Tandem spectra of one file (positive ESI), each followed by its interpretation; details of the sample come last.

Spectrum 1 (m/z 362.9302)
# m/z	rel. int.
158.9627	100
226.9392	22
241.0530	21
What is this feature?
Likely inorganic or metal-containing ion. A better scan would help confirm this. It comes off at 499 s.

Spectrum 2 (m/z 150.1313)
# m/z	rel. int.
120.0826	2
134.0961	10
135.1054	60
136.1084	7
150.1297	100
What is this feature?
Ion formula probably C10H16N+. It comes off at 355 s.
Peak formulas, by exact mass: m/z 150.1297 C10H16N+ precursor | m/z 134.0961 C9H12N+ (loss of CH4)

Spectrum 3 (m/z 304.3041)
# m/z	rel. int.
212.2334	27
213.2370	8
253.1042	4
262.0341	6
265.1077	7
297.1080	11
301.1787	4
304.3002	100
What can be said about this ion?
Ion formula probably C21H38N+. A better scan would help confirm this. It comes off at 189 s.

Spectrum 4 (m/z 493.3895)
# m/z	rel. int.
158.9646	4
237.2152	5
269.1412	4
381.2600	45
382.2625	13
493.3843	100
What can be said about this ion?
Likely formula C28H54O5 ([M+Na]+, ion C28H54NaO5+). A better scan would help confirm this. It comes off at 384 s.
Chance of each structure for C28H54O5 [M+Na]+: 2-ethylhexyl 6-[6-(2-ethylhexoxy)-6-oxohexoxy]hexanoate, CCCCC(CC)COC(=O)CCCCCOCCCCCC(=O)OCC(CC)CCCC (0.15) | something else (0.85)
Peak formulas, by exact mass: m/z 493.3843 C28H54NaO5+ precursor | m/z 381.2600 C20H38NaO5+ (loss of C8H16)

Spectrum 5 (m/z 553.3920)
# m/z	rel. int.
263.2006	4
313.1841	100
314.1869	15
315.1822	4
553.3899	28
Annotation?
Likely formula C30H58O5S ([M+Na]+, ion C30H58NaO5S+). It comes off at 362 s.
Chance of each structure for C30H58O5S [M+Na]+: Didodecyl 3,3'-sulphinylbispropionate, CCCCCCCCCCCCOC(=O)CC[S+]([O-])CCC(=O)OCCCCCCCCCCCC (0.37) | something else (0.63)

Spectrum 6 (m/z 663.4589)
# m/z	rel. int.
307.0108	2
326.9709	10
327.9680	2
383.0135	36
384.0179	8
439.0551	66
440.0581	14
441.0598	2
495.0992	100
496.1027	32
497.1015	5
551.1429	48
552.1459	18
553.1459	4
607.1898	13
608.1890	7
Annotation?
Composition C42H64O4P+; not identified further. A better scan would help confirm this. Much of the strong signal is not assigned to this ion. It comes off at 451 s.

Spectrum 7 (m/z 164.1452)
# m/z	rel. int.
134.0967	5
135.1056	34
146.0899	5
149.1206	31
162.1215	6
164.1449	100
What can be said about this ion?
Likely formula C11H17N ([M+H]+, ion C11H18N+). It comes off at 440 s.
Chance of each structure for C11H17N [M+H]+: 2,4,6-triethylpyridine, CCc1cc(CC)nc(CC)c1 (0.12) | 2-butan-2-yl-4,5-dimethylpyridine, CCC(C)c1cc(C)c(C)cn1 (0.05) | something else (0.83)
Peak formulas, by exact mass: m/z 164.1449 C11H18N+ precursor | m/z 134.0967 C9H12N+ (loss of C2H6)

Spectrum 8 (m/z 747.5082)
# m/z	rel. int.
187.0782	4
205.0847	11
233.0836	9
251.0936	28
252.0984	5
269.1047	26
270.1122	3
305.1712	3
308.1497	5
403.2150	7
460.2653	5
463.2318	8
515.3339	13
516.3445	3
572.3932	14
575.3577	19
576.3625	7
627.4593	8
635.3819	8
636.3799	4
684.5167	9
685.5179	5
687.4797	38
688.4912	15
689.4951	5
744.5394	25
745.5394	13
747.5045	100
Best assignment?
Ion formula probably C41H72NaO10+. It comes off at 372 s.
Peak formulas, by exact mass: m/z 747.5045 C41H72NaO10+ precursor | m/z 687.4797 C39H68NaO8+ (loss of C2H4O2) | m/z 635.3819 C33H56NaO10+ (loss of C8H16) | m/z 575.3577 C31H52NaO8+ (loss of C10H20O2) | m/z 515.3339 C29H48NaO6+ | m/z 463.2318 C23H36NaO8+ | m/z 305.1712 C16H26NaO4+ | m/z 269.1047 C13H17O6+ | m/z 251.0936 C13H15O5+ | m/z 233.0836 C13H13O4+ | m/z 187.0782 C12H11O2+

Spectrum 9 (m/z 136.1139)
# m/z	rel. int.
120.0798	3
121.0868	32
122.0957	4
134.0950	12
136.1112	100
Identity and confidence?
Composition C9H14N+; not identified further. It comes off at 494 s.

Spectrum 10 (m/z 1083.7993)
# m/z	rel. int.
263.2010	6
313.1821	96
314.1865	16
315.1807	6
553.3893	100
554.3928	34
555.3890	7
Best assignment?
Ion formula probably C60H116NaO10S2+. This ion alone may not settle the call. Much of the strong signal is not assigned to this ion. It comes off at 366 s.

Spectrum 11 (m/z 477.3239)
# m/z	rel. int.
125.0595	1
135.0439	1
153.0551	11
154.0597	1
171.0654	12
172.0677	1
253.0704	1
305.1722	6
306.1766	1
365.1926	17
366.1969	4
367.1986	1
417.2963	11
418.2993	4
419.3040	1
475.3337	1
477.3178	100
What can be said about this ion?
Likely formula C26H46O6 ([M+Na]+, ion C26H46NaO6+). It comes off at 316 s.
Chance of each structure for C26H46O6 [M+Na]+: CCCCC(CC)COC(=O)C1CCC(OC(C)=O)CC1C(=O)OCC(CC)CCCC (in silico) (0.06) | CCCCC(CC)COC(=O)C1CC(OC(C)=O)CC(C(=O)OCC(CC)CCCC)C1 (in silico) (0.04) | something else (0.90)
Peak formulas, by exact mass: m/z 477.3178 C26H46NaO6+ precursor | m/z 417.2963 C24H42NaO4+ (loss of C2H4O2) | m/z 365.1926 C18H30NaO6+ (loss of C8H16) | m/z 305.1722 C16H26NaO4+ (loss of C10H20O2) | m/z 153.0551 C8H9O3+

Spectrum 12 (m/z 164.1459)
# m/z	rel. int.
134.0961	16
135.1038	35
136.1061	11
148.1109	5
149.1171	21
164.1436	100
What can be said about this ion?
Likely formula C11H17N ([M+H]+, ion C11H18N+). It comes off at 495 s.
Peak formulas, by exact mass: m/z 164.1436 C11H18N+ precursor | m/z 148.1109 C10H14N+ (loss of CH4) | m/z 134.0961 C9H12N+ (loss of C2H6)

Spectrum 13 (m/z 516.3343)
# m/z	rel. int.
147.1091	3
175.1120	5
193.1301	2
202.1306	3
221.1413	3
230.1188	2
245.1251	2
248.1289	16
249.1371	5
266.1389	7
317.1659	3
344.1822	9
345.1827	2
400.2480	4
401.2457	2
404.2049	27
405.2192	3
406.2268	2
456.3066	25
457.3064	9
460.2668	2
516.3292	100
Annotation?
Likely formula C28H47NO6 ([M+Na]+, ion C28H47NNaO6+). A better scan would help confirm this. It comes off at 272 s.
Peak formulas, by exact mass: m/z 516.3292 C28H47NNaO6+ precursor | m/z 460.2668 C24H39NNaO6+ (loss of C4H8) | m/z 456.3066 C26H43NNaO4+ (loss of C2H4O2) | m/z 404.2049 C20H31NNaO6+ (loss of C8H16) | m/z 400.2480 C22H35NNaO4+ (loss of C6H12O2) | m/z 344.1822 C18H27NNaO4+ (loss of C10H20O2)

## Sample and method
Listed for the study as a whole: unidentified soil organisms, unidentified plant colonizing microorganisms
Acquired on: micrOTOF-Q II
Preparation in this study: Swabs soaked in ethyl acetate used to sample plant surfaces and soil; extracts analysed by LC-MS on a micrOTOF-Q II.
Material: leaf swab
Extract: ethyl acetate
Study: Tomato Plant 3D Swabs with controls
